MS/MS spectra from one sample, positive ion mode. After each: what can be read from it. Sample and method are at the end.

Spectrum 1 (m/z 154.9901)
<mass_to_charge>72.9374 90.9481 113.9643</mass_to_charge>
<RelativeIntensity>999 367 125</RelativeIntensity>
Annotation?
Reads as inorganic or metal-containing ion. Elutes at 18.5 min.

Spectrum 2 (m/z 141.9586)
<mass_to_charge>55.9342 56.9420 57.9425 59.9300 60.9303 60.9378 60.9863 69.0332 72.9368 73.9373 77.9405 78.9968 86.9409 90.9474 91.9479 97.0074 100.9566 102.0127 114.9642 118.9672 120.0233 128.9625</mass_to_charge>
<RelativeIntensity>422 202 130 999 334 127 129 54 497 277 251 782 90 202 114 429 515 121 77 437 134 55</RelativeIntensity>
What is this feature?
Reads as inorganic or metal-containing ion. Elutes at 18.5 min.

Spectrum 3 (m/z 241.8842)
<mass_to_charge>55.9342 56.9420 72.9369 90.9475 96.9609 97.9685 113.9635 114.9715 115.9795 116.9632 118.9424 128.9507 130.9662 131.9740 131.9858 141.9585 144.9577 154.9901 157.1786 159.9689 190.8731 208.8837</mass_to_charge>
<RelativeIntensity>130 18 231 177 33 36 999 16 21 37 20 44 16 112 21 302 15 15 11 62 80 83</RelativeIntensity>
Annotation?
Reads as inorganic or metal-containing ion. Elutes at 18.5 min.

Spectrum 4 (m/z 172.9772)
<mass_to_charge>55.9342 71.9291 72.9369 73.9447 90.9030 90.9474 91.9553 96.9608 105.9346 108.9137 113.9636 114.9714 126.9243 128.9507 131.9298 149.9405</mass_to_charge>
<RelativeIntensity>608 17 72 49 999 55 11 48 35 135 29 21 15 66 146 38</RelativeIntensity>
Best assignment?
Reads as inorganic or metal-containing ion. Elutes at 18.5 min.

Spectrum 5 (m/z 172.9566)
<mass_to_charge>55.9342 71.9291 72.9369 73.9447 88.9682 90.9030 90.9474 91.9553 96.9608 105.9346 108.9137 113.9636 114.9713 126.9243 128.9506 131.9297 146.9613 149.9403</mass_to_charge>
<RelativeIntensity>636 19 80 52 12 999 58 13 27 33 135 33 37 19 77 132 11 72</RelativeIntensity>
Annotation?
Reads as inorganic or metal-containing ion. Elutes at 18.5 min.

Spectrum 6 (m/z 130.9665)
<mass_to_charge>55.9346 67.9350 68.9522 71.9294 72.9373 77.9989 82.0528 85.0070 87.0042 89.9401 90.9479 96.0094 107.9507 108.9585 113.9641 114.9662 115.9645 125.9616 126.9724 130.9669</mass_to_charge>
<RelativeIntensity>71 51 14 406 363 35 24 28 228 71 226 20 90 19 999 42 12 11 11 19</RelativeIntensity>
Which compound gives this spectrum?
Reads as inorganic or metal-containing ion. Elutes at 18.5 min.

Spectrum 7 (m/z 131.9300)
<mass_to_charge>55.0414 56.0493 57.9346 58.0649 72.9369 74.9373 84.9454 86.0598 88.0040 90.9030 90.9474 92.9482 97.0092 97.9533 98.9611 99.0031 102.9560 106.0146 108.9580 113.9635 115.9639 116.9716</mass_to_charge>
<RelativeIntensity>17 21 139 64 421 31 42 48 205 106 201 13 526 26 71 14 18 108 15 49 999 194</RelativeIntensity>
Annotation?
Reads as inorganic or metal-containing ion. Elutes at 18.6 min.

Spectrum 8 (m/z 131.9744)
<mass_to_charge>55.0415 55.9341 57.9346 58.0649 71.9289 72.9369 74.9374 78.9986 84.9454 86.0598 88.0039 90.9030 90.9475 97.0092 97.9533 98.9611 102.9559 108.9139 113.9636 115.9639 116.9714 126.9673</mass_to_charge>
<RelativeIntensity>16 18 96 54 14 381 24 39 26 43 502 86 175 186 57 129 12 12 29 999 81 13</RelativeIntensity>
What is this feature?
Reads as inorganic or metal-containing ion. Elutes at 18.6 min.

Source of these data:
Organism or sample type: Piper
Acquired on: Orbitrap ID-X
Preparation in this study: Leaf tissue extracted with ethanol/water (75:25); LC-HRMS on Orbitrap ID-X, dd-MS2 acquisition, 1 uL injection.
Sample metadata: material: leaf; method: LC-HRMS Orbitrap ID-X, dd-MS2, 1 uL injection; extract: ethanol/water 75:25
Dataset: Piper Plants LC-HRMS Screening
